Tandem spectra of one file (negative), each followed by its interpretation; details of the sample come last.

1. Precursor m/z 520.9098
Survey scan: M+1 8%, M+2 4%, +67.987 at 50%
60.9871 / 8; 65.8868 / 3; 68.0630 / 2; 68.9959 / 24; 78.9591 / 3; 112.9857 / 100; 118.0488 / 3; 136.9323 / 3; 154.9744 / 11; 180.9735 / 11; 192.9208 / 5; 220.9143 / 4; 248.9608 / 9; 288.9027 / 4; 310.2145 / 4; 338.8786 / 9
Reads as inorganic or metal-containing ion. It comes off at 598 s. CE 60.

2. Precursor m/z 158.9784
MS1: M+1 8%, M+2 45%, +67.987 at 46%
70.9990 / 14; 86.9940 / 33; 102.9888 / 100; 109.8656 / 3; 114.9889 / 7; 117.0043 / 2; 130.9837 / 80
Likely magnesium adduct ion: MgC3H3O6-. It comes off at 599 s. CE 60.

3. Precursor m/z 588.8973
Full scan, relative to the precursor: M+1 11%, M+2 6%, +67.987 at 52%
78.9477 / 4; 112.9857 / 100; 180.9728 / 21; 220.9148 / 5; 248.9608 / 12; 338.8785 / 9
Reads as inorganic or metal-containing ion. It comes off at 597 s. CE 60.

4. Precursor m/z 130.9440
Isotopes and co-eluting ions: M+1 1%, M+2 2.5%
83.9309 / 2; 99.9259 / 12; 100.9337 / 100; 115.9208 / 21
Reads as inorganic or metal-containing ion. It comes off at 597 s. CE 60.

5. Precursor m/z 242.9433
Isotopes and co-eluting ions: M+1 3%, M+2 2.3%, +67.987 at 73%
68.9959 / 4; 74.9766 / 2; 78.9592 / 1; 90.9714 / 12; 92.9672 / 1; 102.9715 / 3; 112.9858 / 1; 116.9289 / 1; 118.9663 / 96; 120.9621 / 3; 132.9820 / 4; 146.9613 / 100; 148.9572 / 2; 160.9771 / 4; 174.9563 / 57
Reads as inorganic or metal-containing ion. It comes off at 598 s. CE 60.

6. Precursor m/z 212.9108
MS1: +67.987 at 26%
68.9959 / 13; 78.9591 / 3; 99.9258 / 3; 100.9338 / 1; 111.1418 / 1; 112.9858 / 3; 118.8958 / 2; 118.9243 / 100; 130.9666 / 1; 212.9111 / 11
Reads as inorganic or metal-containing ion. It comes off at 599 s. CE 60.

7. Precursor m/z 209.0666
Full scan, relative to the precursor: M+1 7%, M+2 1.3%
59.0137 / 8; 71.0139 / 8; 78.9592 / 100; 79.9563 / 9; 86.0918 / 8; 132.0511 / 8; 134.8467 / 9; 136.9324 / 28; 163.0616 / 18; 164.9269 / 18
Best ion formula, uncertain: C7H13O7-. Much of the strong signal is not assigned to this ion. It comes off at 600 s. CE 60.

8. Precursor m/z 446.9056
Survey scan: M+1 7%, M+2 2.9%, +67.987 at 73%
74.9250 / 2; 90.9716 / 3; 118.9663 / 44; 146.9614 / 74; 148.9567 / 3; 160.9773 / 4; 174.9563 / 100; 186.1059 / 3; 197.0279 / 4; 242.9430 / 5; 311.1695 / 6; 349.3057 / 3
Reads as inorganic or metal-containing ion. It comes off at 601 s. CE 60.

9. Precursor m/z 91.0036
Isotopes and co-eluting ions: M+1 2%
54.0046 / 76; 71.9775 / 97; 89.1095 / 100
Best ion formula, uncertain: C2H3O4-. Much of the strong signal is not assigned to this ion. It comes off at 602 s. CE 60.

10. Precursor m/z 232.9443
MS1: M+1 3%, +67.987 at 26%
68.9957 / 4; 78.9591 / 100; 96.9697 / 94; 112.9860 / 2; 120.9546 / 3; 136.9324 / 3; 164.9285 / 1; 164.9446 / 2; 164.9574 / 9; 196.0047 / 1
Reads as inorganic or metal-containing ion. It comes off at 602 s. CE 60.

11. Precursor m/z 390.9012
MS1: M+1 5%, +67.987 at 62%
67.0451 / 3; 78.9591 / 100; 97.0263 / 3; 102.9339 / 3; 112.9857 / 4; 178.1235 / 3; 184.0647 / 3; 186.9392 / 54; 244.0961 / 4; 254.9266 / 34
Reads as inorganic or metal-containing ion. It comes off at 600 s. CE 60.

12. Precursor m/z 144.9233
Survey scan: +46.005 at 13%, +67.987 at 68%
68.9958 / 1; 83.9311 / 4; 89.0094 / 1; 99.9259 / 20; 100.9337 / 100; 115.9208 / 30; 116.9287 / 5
Reads as inorganic or metal-containing ion. It comes off at 603 s. CE 60.

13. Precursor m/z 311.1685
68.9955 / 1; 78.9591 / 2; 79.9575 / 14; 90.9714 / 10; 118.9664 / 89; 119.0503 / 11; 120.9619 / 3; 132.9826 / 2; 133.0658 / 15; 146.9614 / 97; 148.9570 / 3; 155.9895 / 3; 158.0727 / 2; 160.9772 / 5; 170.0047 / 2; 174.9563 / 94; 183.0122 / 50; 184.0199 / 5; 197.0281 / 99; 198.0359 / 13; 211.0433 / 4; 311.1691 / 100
Likely formula C17H28O3S ([M-H]-, ion C17H27O3S-). The spectrum may be mixed. It comes off at 598 s. CE 60.

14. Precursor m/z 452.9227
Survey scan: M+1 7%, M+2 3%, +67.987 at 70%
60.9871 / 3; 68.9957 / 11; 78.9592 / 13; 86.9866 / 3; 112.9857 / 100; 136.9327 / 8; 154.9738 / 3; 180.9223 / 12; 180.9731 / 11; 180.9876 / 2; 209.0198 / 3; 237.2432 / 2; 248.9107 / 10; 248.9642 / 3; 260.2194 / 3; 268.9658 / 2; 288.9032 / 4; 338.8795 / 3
Reads as inorganic or metal-containing ion. It comes off at 598 s. CE 60.

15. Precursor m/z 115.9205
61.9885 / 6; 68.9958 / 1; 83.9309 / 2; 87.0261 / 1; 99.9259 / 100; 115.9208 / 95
Reads as inorganic or metal-containing ion. It comes off at 601 s. CE 60.

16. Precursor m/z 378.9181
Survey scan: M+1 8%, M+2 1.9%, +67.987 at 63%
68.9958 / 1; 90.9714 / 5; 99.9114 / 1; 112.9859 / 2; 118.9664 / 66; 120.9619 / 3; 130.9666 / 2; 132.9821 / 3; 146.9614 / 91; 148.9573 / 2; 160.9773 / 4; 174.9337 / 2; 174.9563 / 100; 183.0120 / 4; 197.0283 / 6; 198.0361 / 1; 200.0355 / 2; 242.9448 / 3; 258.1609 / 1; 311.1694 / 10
Reads as inorganic or metal-containing ion. It comes off at 598 s. CE 60.

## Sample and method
Sample origin: Quercus ilex
Acquired on: Thermo Q Exactive Orbitrap
Method: negative mode
Time: day 12
Material: leaf
Treatment: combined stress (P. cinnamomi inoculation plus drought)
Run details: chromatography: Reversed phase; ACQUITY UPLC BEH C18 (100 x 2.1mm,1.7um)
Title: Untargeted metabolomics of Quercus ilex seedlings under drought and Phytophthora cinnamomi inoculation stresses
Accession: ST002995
